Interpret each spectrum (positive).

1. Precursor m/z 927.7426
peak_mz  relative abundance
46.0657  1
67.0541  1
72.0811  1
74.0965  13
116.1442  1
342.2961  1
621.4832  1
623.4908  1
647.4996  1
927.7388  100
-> Ion formula C59H100NaO6+; adduct and structure open. Another ion of the same compound would help confirm this.

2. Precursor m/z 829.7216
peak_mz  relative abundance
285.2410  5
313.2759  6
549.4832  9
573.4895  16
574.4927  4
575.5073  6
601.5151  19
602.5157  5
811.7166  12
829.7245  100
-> Formula: undetermined. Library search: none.

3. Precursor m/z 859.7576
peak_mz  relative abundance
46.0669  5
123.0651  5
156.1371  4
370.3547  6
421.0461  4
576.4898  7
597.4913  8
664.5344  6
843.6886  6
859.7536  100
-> Ion formula probably C54H100NO6+. What was isolated is the M+1 isotope of that ion.

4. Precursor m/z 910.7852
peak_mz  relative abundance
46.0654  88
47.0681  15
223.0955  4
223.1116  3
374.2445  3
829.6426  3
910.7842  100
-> Ion formula probably C58H104NO6+. Class: Glycerolipids. (p = 0.76).
Assigned peaks: 223.0955 C12H15O4+ | 910.7842 C58H104NO6+ precursor

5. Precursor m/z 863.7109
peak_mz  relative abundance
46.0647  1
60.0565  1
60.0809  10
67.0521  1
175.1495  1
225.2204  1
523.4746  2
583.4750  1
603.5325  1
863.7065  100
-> By mass alone: 60.0809 C3H10N+, 46.0647 C2H8N+. Formula: undetermined. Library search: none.

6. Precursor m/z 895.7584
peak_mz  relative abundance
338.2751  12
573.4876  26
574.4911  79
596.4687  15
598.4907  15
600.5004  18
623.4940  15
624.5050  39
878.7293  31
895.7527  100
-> Mass differences fit NH3 to 878.7293. Formula: undetermined. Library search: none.

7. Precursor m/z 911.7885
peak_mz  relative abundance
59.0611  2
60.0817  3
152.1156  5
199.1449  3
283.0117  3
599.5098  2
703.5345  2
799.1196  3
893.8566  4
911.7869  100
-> Formula: undetermined. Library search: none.

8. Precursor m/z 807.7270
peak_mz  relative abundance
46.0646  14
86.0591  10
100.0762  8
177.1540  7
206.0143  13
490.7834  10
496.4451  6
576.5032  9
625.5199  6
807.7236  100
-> By mass alone: 100.0762 C5H10NO+, 46.0646 C2H8N+. Formula: undetermined. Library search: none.

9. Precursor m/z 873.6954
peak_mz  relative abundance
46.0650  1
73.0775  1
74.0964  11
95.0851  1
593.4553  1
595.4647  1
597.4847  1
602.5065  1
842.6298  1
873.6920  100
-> Ion formula C55H94NaO6+; adduct and structure open. Another ion of the same compound would help confirm this.

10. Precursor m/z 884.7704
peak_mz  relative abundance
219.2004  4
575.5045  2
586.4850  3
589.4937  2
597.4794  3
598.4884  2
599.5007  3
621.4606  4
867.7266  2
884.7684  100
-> Ion formula probably C56H102NO6+.

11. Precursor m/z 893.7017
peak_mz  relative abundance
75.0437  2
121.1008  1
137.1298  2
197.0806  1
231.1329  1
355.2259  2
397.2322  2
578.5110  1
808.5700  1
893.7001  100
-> By mass alone: 121.1008 C9H13+, 75.0437 C3H7O2+. Formula: undetermined. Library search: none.

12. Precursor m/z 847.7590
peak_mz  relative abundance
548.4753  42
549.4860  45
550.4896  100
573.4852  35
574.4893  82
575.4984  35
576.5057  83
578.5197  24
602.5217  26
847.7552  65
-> Ion formula C53H100NO6+; adduct and structure open. What was isolated is the M+1 isotope of that ion.

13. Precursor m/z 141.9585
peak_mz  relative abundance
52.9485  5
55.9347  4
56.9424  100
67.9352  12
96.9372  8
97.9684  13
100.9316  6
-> Likely inorganic or metal-containing ion. (p = 0.80).

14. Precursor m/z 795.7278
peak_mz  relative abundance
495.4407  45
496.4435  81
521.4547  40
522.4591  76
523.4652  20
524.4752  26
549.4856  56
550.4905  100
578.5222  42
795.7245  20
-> Formula: undetermined. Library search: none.

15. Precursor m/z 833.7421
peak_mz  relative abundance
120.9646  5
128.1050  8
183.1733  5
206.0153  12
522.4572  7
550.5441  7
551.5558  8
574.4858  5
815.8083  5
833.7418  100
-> Ion formula probably C52H98NO6+. What was isolated is the M+1 isotope of that ion.

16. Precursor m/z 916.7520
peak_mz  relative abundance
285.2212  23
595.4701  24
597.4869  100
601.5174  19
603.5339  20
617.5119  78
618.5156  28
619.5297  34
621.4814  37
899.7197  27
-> Formula: undetermined. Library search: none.

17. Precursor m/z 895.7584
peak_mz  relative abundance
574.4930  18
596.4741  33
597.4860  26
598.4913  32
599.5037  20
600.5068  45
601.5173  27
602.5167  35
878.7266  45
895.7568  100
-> Formula: undetermined. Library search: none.

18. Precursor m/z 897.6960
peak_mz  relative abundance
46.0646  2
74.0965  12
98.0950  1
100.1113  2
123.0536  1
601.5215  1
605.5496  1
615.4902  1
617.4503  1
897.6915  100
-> By mass alone: 100.1113 C6H14N+, 74.0965 C4H12N+, 46.0646 C2H8N+. Formula: undetermined. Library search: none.

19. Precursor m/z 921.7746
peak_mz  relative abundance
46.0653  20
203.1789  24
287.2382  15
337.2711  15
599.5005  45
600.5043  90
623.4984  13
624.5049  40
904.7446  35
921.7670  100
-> Mass differences fit NH3 to 904.7446. By mass alone: 46.0653 C2H8N+. Formula: undetermined. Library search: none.

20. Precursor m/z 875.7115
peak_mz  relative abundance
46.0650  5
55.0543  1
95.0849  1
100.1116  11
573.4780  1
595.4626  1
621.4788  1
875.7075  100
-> Ion formula C55H96NaO6+; adduct and structure open. Another ion of the same compound would help confirm this.

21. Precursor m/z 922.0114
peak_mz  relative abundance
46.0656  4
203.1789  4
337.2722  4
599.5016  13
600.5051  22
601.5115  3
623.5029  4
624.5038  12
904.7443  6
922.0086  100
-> By mass alone: 46.0656 C2H8N+. Formula: undetermined. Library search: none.

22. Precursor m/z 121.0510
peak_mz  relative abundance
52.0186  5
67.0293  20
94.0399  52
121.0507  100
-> [M+H]+ of C5H4N4, probably Purine, c1ncc2nc[nH]c2n1. (p = 0.86).
Structure candidates for C5H4N4 [M+H]+, most likely first: Purine, c1ncc2nc[nH]c2n1 0.86 | something else 0.14
Assigned peaks: 52.0186 C3H2N+ loss of C2H3N3 | 67.0293 C3H3N2+ loss of C2H2N2 | 94.0399 C4H4N3+ loss of HCN | 121.0507 C5H5N4+ precursor

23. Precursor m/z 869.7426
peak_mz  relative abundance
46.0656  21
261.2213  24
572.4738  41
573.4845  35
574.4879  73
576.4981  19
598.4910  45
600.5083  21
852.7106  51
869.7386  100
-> By mass alone: 46.0656 C2H8N+. Formula: undetermined. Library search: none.

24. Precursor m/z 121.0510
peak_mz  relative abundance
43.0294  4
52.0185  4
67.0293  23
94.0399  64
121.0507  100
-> [M+H]+ of C5H4N4, probably Purine, c1ncc2nc[nH]c2n1. (p = 0.86).
Structure candidates for C5H4N4 [M+H]+, most likely first: Purine, c1ncc2nc[nH]c2n1 0.86 | something else 0.14
Assigned peaks: 52.0185 C3H2N+ loss of C2H3N3 | 67.0293 C3H3N2+ loss of C2H2N2 | 94.0399 C4H4N3+ loss of HCN | 121.0507 C5H5N4+ precursor

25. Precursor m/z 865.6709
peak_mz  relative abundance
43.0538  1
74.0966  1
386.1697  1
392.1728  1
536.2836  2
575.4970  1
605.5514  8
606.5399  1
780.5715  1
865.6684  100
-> By mass alone: 74.0966 C4H12N+, 43.0538 C3H7+. Formula: undetermined. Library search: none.

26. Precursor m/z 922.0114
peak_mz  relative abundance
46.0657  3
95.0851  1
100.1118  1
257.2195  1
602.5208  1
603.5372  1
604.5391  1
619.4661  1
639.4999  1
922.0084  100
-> By mass alone: 100.1118 C6H14N+, 95.0851 C7H11+, 46.0657 C2H8N+. Formula: undetermined. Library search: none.

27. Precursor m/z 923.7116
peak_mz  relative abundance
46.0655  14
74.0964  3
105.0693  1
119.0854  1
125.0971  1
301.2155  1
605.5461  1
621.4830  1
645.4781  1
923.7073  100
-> Ion formula C59H96NaO6+; adduct and structure open. Another ion of the same compound would help confirm this.

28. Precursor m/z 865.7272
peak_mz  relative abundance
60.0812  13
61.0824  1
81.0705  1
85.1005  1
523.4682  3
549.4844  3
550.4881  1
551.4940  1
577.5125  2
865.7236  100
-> By mass alone: 85.1005 C6H13+, 81.0705 C6H9+, 60.0812 C3H10N+. Formula: undetermined. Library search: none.

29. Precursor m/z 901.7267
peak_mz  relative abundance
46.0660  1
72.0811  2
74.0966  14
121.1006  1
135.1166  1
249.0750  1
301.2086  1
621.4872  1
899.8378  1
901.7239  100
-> By mass alone: 121.1006 C9H13+, 74.0966 C4H12N+, 72.0811 C4H10N+. Formula: undetermined. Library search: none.

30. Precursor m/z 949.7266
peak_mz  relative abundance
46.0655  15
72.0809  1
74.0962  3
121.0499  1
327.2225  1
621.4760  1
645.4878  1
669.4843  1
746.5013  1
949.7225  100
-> By mass alone: 74.0962 C4H12N+, 46.0655 C2H8N+. Formula: undetermined. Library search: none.

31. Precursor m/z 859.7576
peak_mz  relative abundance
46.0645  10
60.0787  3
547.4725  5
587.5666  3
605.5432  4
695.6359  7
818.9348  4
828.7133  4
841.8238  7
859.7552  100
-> Mass differences fit CH5N to 828.7133. By mass alone: 46.0645 C2H8N+. Formula: undetermined. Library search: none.

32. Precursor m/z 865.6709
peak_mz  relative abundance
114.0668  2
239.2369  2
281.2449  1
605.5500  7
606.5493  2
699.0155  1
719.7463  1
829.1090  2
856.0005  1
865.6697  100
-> Formula: undetermined. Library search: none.

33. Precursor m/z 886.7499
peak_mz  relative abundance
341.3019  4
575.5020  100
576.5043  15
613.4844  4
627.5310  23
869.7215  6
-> Formula: undetermined. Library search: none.

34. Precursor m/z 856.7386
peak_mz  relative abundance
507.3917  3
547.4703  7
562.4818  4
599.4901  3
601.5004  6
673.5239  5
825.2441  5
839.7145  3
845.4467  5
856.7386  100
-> Ion formula probably C54H98NO6+.

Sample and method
Species: Homo sapiens
MS platform: 6545 Q-TOF LC/MS
Sample metadata: dose: 40 uL injection
Dataset: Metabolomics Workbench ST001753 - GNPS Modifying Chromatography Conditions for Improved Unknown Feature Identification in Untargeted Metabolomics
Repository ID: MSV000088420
